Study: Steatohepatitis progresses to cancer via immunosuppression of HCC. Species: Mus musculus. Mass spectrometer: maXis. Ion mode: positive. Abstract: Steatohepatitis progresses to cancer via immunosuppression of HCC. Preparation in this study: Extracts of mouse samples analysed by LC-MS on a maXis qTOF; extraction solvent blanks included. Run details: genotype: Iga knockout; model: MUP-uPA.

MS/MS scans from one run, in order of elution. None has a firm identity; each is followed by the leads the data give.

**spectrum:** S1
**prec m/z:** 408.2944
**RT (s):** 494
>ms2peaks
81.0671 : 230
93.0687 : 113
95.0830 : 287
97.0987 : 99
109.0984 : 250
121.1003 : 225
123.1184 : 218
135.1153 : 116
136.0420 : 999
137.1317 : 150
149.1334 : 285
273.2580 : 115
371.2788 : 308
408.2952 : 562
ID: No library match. No formula scored well. By mass alone: 137.1317 C10H17+, 121.1003 C9H13+, 93.0687 C7H9+.

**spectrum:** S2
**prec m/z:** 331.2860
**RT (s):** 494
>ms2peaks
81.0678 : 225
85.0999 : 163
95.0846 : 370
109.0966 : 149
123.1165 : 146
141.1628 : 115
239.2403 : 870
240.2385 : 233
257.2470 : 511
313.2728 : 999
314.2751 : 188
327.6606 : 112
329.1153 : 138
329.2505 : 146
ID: C19H39O4+; most likely C19H38O4 as [M+H]+. No structure assigned.

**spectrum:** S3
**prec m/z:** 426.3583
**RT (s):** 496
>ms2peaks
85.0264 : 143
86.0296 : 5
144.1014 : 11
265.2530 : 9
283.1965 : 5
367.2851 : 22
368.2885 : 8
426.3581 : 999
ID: Composition C25H48NO4+; not identified further. A better scan would help confirm this.

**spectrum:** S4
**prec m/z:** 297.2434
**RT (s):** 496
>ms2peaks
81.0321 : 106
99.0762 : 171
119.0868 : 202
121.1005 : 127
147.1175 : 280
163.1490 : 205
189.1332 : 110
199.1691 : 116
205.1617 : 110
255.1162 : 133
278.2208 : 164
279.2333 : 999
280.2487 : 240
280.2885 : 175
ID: Peaks explained: 199.1691 C12H23O2+, 121.1005 C9H13+. Composition C18H33O3+; not identified further.

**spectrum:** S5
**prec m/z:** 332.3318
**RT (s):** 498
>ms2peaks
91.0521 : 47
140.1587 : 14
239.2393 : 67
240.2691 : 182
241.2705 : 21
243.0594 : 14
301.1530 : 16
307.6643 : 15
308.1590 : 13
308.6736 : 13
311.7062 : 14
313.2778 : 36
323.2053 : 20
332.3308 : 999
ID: Ion formula probably C23H42N+.

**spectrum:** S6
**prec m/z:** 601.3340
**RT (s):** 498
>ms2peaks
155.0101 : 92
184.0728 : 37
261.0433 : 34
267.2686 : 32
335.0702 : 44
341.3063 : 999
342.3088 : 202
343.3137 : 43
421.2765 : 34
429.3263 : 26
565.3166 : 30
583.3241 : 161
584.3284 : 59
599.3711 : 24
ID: Composition C27H54O12P+; not identified further. A better scan would help confirm this.

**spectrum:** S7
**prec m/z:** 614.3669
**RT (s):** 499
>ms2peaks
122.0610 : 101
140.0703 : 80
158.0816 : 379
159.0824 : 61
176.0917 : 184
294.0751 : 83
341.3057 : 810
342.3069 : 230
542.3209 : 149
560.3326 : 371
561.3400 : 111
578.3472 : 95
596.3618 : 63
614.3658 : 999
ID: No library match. No formula scored well. Neutral losses: 3 H2O to 560.3326. By mass alone: 140.0703 C7H10NO2+.

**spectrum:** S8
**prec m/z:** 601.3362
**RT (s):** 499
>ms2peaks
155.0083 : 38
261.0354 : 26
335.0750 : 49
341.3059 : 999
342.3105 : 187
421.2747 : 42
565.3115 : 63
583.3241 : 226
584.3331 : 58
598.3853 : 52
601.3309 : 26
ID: Composition C27H54O12P+; not identified further. A better scan would help confirm this.

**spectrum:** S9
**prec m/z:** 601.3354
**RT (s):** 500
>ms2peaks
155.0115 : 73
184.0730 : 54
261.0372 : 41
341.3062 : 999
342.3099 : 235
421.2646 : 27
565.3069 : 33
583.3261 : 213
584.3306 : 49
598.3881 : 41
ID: Composition C27H54O12P+; not identified further. A better scan would help confirm this.

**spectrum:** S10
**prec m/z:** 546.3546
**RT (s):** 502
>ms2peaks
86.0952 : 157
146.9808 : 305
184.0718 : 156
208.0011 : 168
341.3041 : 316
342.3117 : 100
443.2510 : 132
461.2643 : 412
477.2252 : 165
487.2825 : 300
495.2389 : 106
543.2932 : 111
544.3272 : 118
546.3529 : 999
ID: Fragment formulas: 341.3041 C21H41O3+, 146.9808 C2H5NaO4P+, 86.0952 C5H12N+. Ion formula probably C26H54NNaO7P+.

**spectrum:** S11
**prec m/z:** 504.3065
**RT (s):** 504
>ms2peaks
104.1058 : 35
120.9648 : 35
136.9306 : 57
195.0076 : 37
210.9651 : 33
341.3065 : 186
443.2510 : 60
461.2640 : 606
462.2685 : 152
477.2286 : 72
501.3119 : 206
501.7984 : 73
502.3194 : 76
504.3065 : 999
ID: Composition C23H48NNaO7P+; not identified further. A better scan would help confirm this.

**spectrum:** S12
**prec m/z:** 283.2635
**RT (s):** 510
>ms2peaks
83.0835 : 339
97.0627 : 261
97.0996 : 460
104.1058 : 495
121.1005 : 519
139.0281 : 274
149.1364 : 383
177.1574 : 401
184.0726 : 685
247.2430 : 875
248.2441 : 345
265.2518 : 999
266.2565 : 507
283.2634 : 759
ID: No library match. No formula scored well. Neutral losses: H2O to 265.2518.

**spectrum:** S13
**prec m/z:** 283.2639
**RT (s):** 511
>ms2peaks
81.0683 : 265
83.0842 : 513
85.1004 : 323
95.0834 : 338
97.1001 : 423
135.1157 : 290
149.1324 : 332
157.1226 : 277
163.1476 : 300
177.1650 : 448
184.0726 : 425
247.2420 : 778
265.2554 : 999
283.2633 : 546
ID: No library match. No formula scored well. Neutral losses: 2 H2O to 247.2420. By mass alone: 97.1001 C7H13+, 85.1004 C6H13+.

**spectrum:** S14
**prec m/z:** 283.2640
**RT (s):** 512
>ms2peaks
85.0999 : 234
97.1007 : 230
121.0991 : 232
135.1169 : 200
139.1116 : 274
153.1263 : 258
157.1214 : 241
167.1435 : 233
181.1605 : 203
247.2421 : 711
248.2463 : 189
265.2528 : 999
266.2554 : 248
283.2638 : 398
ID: Composition C18H35O2+; not identified further. A better scan would help confirm this.

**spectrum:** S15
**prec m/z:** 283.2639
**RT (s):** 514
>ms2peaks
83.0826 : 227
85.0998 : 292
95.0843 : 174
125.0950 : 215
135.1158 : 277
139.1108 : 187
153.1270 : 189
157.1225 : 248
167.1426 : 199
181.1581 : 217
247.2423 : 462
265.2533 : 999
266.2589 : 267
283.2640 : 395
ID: Composition C18H35O2+; not identified further.

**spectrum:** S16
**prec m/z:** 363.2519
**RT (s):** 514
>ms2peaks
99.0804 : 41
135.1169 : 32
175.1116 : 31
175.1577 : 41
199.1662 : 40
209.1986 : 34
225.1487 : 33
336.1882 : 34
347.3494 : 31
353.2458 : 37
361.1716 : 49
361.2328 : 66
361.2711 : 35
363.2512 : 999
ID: Ion formula probably C22H35O4+. A better scan would help confirm this.

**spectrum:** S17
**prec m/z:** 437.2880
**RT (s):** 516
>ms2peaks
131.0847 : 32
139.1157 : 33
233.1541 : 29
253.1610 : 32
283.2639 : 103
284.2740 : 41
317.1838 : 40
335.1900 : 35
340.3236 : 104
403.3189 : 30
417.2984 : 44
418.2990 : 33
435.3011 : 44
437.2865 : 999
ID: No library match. No formula scored well. By mass alone: 131.0847 C10H11+.

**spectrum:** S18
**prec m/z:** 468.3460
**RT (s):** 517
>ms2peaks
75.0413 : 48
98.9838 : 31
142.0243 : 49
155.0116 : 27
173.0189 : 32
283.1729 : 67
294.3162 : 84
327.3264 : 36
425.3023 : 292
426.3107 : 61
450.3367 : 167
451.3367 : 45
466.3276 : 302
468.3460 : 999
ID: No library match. Ranked ion formulas (unconfirmed): C30H46NO3+ (score 0.55, explains 51%).

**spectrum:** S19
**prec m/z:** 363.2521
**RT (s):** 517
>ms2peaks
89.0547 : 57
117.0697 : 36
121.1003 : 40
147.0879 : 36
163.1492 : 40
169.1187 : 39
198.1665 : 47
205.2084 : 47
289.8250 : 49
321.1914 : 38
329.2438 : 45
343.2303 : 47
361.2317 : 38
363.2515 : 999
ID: Ion formula probably C22H35O4+. A better scan would help confirm this.

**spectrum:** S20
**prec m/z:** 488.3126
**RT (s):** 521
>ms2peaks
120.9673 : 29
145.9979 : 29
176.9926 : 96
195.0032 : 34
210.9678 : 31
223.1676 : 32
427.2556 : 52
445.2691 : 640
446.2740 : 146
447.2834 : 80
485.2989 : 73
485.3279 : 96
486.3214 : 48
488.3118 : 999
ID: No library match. Ranked ion formulas (unconfirmed): C27H42N3O5+ (score 0.09, explains 50%).

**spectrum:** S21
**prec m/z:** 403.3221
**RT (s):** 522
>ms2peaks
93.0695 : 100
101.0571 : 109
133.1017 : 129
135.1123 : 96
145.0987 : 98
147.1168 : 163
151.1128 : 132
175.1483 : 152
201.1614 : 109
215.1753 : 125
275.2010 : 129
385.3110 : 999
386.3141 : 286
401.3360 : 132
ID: Assigned ions: 175.1483 C13H19+, 147.1168 C11H15+, 93.0695 C7H9+. Composition C26H43O3+; not identified further.

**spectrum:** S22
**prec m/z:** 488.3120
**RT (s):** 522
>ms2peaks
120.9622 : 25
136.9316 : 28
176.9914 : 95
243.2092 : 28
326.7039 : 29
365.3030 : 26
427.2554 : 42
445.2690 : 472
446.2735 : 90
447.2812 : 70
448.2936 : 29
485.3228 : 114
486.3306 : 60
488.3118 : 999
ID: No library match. Ranked ion formulas (unconfirmed): C23H48NNaO6P+ (score 0.10, explains 58%).

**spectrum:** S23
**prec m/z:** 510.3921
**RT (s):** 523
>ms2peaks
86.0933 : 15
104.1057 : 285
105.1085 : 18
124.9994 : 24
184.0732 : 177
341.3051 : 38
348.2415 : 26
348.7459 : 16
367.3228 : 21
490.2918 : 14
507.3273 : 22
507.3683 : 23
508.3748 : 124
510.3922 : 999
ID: C26H57NO6P+; most likely C26H56NO6P as [M+H]+. No structure assigned. A better scan would help confirm this.

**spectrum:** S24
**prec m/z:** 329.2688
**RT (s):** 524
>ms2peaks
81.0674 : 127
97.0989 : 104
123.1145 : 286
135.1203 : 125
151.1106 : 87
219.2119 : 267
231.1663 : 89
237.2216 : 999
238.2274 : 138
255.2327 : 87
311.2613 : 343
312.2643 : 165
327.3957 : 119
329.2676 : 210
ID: Composition C19H37O4+; not identified further.

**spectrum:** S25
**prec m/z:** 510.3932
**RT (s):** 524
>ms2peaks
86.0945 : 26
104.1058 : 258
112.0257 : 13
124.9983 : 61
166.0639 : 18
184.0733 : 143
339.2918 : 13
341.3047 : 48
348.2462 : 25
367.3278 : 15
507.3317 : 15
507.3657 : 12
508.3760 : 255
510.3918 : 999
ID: C26H57NO6P+; most likely C26H56NO6P as [M+H]+. No structure assigned. Likely class: Glycerophospholipids.

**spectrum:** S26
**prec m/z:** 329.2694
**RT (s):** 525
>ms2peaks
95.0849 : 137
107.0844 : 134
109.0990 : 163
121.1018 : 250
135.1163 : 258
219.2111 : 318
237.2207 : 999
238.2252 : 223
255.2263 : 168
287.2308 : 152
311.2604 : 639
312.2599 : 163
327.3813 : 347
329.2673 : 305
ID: Tentatively the lipid MG 16:1 (C19H36O4, [M+H]+).

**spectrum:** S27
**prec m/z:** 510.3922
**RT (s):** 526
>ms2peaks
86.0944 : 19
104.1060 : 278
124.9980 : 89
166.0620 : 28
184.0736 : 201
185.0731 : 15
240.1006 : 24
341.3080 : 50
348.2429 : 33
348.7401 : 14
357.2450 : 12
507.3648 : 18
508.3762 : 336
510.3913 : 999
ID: Assigned ions: 166.0620 C5H13NO3P+, 104.1060 C5H14NO+. Composition C26H57NO6P+; not identified further.

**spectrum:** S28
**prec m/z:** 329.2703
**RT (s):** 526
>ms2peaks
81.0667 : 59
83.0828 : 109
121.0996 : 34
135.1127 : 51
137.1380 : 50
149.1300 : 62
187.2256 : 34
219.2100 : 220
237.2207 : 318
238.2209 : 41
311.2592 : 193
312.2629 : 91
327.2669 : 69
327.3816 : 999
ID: Assigned ions: 237.2207 C16H29O+, 219.2100 C16H27+. Ion formula probably C19H37O4+. Much of the strong signal is not assigned to this ion.

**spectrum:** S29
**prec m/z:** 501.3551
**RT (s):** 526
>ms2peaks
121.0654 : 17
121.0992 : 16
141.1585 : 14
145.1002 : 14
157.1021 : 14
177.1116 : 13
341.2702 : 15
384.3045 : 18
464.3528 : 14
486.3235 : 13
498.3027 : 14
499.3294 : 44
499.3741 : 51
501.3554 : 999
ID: Ion formula probably C29H50NaO5+. Another ion of the same compound would help confirm this.
